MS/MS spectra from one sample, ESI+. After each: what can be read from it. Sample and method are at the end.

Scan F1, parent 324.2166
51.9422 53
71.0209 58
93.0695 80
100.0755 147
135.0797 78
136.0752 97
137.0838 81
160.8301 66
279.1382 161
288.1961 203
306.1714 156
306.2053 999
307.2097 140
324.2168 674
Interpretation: Ion C18H30NO4+, likely [M+H]+ of C18H29NO4; structure open. Retention 199 s.
Assigned peaks: m/z 324.2168 precursor | m/z 306.2053 C18H28NO3+ (loss of H2O) | m/z 288.1961 C18H26NO2+ (loss of 2 H2O) | m/z 136.0752 C8H10NO+ | m/z 135.0797 C9H11O+ | m/z 100.0755 C5H10NO+ | m/z 93.0695 C7H9+

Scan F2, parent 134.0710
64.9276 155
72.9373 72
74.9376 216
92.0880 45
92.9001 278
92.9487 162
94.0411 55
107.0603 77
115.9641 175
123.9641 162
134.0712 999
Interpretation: Likely inorganic or metal-containing ion. Retention 734 s.

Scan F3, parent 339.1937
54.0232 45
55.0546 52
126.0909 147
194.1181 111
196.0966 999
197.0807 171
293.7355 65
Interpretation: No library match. No formula scored well. By mass alone: 126.0909 C7H12NO+, 55.0546 C4H7+. Retention 167 s.

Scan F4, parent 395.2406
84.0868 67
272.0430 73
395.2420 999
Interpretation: Best ion formula, uncertain: C20H36NaO6+. This scan alone may not settle the call. Retention 291 s.

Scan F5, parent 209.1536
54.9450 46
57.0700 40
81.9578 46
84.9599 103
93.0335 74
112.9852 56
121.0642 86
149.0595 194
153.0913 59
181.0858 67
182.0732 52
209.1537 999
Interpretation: The ion is C13H21O2+. This scan alone may not settle the call. Retention 304 s.

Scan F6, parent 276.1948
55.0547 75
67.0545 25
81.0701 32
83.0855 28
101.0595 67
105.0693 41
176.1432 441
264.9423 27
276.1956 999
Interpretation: Best ion formula, uncertain: C17H26NO2+. Retention 212 s.
Assigned peaks: m/z 276.1956 precursor | m/z 176.1432 C12H18N+ | m/z 105.0693 C8H9+ | m/z 101.0595 C5H9O2+ | m/z 83.0855 C6H11+ | m/z 81.0701 C6H9+ | m/z 67.0545 C5H7+ | m/z 55.0547 C4H7+

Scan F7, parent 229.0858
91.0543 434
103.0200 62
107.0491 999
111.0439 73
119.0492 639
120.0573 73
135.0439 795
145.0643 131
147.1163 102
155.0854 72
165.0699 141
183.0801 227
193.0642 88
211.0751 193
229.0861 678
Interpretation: Likely O=C1C=C(C=Cc2ccc(O)cc2)C=C(O)C1 (C14H12O3, [M+H]+). Retention 177 s.
Assigned peaks: m/z 229.0861 precursor | m/z 211.0751 C14H11O2+ (loss of H2O) | m/z 193.0642 C14H9O+ (loss of 2 H2O) | m/z 183.0801 C13H11O+ (loss of CH2O2) | m/z 165.0699 C13H9+ (loss of CH2O2 + H2O) | m/z 155.0854 C12H11+ (loss of C2H2O3) | m/z 145.0643 C10H9O+ (loss of C4H4O2) | m/z 135.0439 C8H7O2+ (piece *C=CC1=CC(=O)CC(O)=C1) | m/z 119.0492 C8H7O+ (piece *C=Cc1ccc(O)cc1) | m/z 111.0439 C6H7O2+ (piece *C1=CC(=O)CC(O)=C1) | m/z 107.0491 C7H7O+ | m/z 91.0543 C7H7+ benzyl/tropylium
Candidates for C14H12O3 [M+H]+, with the chance of each: O=C1C=C(C=Cc2ccc(O)cc2)C=C(O)C1 74% | not listed 26%

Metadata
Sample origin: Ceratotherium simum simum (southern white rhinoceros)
Acquired on: Q Exactive
Extract: methanol-water (1:1)
Health: healthy
Sex: female
Material: feces
Method: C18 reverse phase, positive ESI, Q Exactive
Latitude and longitude as deposited: 32.88 N, 117.23 W
Setting: zoo
Title: SD Zoo - Rhino fecal samples 2019
Accession: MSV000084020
